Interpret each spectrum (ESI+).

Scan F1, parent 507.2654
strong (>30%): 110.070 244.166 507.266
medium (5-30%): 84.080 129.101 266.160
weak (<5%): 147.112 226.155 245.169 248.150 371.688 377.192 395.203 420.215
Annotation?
Fragments with one fitting formula: 84.080 C5H10N+. Possible markers: 84.080 (lysine or pipecolate immonium). Elutes at 131 s.

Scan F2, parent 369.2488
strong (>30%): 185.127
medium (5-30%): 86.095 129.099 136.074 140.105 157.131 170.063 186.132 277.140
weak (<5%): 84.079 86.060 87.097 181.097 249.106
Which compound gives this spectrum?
Ion formula probably C18H33N4O4+. Elutes at 129 s.
Fragment ions: 86.095 C5H12N+; 136.074 C8H10NO+; 185.127 C9H17N2O2+

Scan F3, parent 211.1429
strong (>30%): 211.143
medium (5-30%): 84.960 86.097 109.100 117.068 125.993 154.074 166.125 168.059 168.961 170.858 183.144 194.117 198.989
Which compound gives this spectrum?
The ion is C11H19N2O2+. A better scan would help confirm this. Elutes at 230 s.

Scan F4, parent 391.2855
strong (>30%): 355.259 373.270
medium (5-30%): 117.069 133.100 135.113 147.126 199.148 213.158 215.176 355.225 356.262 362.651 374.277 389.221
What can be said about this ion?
The ion is C24H39O4+. A better scan would help confirm this. Elutes at 225 s.

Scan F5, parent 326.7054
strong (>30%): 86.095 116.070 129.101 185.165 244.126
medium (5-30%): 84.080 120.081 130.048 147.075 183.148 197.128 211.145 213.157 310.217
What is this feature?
Fragments with one fitting formula: 120.081 C8H10N+, 116.070 C5H10NO2+, 86.095 C5H12N+, 84.080 C5H10N+. Possible markers: 120.081 (phenylalanine immonium), 86.095 (leucine or isoleucine immonium). Elutes at 150 s.

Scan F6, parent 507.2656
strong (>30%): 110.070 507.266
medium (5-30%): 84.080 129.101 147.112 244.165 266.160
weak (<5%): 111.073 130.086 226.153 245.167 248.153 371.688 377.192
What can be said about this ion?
Fragments with one fitting formula: 84.080 C5H10N+. Possible markers: 84.080 (lysine or pipecolate immonium). Elutes at 131 s.

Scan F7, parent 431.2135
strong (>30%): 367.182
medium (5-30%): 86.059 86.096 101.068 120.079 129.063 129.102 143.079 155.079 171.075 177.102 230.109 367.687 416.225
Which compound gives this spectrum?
Likely formula C18H30N4O8 ([M+H]+, ion C18H31N4O8+). A better scan would help confirm this. Elutes at 126 s.
Possible structures for C18H30N4O8 [M+H]+ (probability): CC(C)CC(NC(=O)C(CC(=O)O)NC(=O)C(N)CO)C(=O)N1CCCC1C(=O)O (in silico) 4%; CC(C)CC(NC(=O)C(CO)NC(=O)C(N)CC(=O)O)C(=O)N1CCCC1C(=O)O (in silico) 4%; CCC(C)C(NC(=O)C(CO)NC(=O)C(N)CC(=O)O)C(=O)N1CCCC1C(=O)O (in silico) 3%; CCC(C)C(NC(=O)C(CC(=O)O)NC(=O)C(N)CO)C(=O)N1CCCC1C(=O)O (in silico) 3%; something else 86%
Fragment ions: 86.059 C4H8NO+; 86.096 C5H12N+; 129.102 C6H13N2O+; 171.075 C7H11N2O3+; 177.102 C10H13N2O+; 367.182 C13H27N4O8+ loss of C5H4

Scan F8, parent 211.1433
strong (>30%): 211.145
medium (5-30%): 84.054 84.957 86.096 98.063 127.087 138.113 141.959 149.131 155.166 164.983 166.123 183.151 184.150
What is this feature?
Likely formula C11H18N2O2 ([M+H]+, ion C11H19N2O2+). Elutes at 219 s.

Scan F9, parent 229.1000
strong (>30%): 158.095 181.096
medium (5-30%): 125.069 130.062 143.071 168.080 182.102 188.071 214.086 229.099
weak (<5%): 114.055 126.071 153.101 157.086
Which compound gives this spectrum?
[M+H]+ of C10H16N2O2S; a weak lead is cyclo(methionylpropyl), CSCCC1NC(=O)C2CCCN2C1=O or something close to it. A better scan would help confirm this. Elutes at 132 s.
Possible structures for C10H16N2O2S [M+H]+ (probability): cyclo(methionylpropyl), CSCCC1NC(=O)C2CCCN2C1=O 55%; something else 45%
Fragment ions: 153.101 C8H13N2O+ loss of C2H4OS; 181.096 C9H13N2O2+ loss of CH4S; 229.099 precursor

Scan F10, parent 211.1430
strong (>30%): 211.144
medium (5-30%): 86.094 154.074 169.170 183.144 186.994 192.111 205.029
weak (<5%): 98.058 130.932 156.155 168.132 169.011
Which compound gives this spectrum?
Ion formula probably C11H19N2O2+. Elutes at 239 s.

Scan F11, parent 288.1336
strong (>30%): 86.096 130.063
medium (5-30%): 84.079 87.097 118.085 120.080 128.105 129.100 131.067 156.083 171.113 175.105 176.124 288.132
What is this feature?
Ion formula probably C15H18N3O3+. A better scan would help confirm this. Elutes at 125 s.
Fragment ions: 86.096 C5H12N+; 118.085 C5H12NO2+; 120.080 C8H10N+; 288.132 precursor

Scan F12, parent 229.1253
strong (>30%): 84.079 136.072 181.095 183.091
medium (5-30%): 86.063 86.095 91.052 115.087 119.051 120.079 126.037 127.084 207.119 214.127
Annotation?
Not annotated. Elutes at 135 s.

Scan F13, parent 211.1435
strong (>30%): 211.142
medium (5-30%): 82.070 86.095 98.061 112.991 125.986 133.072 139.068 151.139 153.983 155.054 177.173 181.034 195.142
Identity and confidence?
Ion formula probably C11H19N2O2+. Elutes at 228 s.

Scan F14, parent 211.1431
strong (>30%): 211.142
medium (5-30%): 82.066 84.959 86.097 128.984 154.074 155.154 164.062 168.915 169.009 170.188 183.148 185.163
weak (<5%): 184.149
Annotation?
Likely formula C11H18N2O2 ([M+H]+, ion C11H19N2O2+). Elutes at 211 s.

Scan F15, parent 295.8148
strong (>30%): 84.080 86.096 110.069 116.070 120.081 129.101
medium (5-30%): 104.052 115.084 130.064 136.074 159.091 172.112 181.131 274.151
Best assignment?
Fragments with one fitting formula: 86.096 C5H12N+, 84.080 C5H10N+. Possible markers: 86.096 (leucine or isoleucine immonium), 84.080 (lysine or pipecolate immonium). Elutes at 144 s.

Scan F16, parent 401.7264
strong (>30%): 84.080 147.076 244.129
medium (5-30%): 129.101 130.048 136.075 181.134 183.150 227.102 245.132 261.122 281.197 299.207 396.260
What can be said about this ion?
Fragments with one fitting formula: 147.076 C5H11N2O3+, 84.080 C5H10N+. Possible markers: 84.080 (lysine or pipecolate immonium). Elutes at 131 s.

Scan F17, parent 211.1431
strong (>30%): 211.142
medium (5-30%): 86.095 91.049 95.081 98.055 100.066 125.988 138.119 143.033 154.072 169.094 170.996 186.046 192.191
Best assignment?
The ion is C11H19N2O2+. A better scan would help confirm this. Elutes at 242 s.

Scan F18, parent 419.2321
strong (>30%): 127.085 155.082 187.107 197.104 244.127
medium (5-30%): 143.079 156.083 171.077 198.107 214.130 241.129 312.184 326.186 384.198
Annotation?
Unknown. Elutes at 125 s.

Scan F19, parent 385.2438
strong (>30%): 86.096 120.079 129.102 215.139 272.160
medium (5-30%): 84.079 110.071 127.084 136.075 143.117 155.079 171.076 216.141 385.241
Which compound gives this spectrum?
Likely formula C18H32N4O5 ([M+H]+, ion C18H33N4O5+). Elutes at 142 s.
Fragment ions: 86.096 C5H12N+; 110.071 C5H8N3+; 129.102 C6H13N2O+; 136.075 C8H10NO+; 143.117 C7H15N2O+; 171.076 C7H11N2O3+; 215.139 C10H19N2O3+; 272.160 C12H22N3O4+; 385.241 precursor

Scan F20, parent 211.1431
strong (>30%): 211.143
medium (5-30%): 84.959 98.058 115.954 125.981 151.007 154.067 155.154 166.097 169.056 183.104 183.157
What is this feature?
The ion is C11H19N2O2+. A better scan would help confirm this. Elutes at 262 s.

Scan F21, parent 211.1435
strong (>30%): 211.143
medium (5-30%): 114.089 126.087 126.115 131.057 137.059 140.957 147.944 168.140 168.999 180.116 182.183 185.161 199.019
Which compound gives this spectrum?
Likely formula C11H18N2O2 ([M+H]+, ion C11H19N2O2+). Elutes at 244 s.

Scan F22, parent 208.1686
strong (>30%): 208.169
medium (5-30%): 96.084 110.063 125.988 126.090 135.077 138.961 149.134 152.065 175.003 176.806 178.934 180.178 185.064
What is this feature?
Ion formula probably C13H22NO+. A better scan would help confirm this. Elutes at 199 s.

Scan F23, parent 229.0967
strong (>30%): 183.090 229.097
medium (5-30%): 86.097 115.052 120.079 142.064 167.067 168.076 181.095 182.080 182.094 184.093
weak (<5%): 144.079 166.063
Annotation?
[M+H]+ of C13H12N2O2; best candidate, uncertain: CC1=NC(C(=O)O)Cc2c1[nH]c1ccccc21. A better scan would help confirm this. Elutes at 138 s.
Possible structures for C13H12N2O2 [M+H]+ (probability): CC1=NC(C(=O)O)Cc2c1[nH]c1ccccc21 67%; something else 33%
Fragment ions: 142.064 C10H8N+ loss of C3H5NO2; 183.090 C12H11N2+ loss of CH2O2; 229.097 precursor

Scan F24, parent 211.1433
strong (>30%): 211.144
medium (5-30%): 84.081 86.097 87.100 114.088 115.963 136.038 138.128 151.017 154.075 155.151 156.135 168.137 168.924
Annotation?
[M+H]+ of C11H18N2O2; a weak lead is Cyclo(proline-leucine), CC(C)CC1NC(=O)C2CCCN2C1=O or something close to it. Elutes at 228 s.

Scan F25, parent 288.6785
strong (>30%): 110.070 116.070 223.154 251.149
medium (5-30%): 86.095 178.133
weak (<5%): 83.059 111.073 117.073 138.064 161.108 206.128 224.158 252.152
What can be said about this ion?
Fragments with one fitting formula: 86.095 C5H12N+. Possible markers: 86.095 (leucine or isoleucine immonium). Elutes at 148 s.

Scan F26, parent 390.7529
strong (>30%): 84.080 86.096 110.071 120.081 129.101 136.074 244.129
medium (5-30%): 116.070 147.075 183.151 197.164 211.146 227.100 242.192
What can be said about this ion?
Fragments with one fitting formula: 147.075 C5H11N2O3+, 120.081 C8H10N+, 116.070 C5H10NO2+, 86.096 C5H12N+, 84.080 C5H10N+. Possible markers: 120.081 (phenylalanine immonium), 86.096 (leucine or isoleucine immonium), 84.080 (lysine or pipecolate immonium). Elutes at 144 s.

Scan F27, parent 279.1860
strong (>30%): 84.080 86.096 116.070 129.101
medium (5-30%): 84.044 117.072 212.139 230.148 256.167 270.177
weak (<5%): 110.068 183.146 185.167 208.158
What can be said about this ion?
Ion formula probably C19H23N2+. A better scan would help confirm this. Some main peaks are unassigned, so the spectrum may be mixed. Elutes at 132 s.

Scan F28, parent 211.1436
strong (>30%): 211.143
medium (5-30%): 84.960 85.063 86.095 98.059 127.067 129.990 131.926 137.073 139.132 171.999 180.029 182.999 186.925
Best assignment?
Likely formula C11H18N2O2 ([M+H]+, ion C11H19N2O2+). Elutes at 255 s.

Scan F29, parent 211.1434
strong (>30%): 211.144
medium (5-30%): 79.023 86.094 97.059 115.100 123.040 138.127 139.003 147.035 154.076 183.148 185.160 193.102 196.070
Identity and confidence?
Ion formula probably C11H19N2O2+. Elutes at 240 s.

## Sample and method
Source given for the study: Homo sapiens
MS platform: maXis
Preparation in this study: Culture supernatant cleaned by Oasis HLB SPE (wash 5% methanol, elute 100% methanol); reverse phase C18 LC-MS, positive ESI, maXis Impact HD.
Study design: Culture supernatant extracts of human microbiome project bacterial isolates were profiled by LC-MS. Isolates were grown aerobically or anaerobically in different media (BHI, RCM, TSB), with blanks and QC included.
Extract: SPE, 100% methanol elution
Method: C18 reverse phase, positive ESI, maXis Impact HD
Medium: brain heart infusion broth
Strain: Oribacterium sinus F0268
Setting: anaerobic
Material: culture supernatant
Study: HMP cultures full set
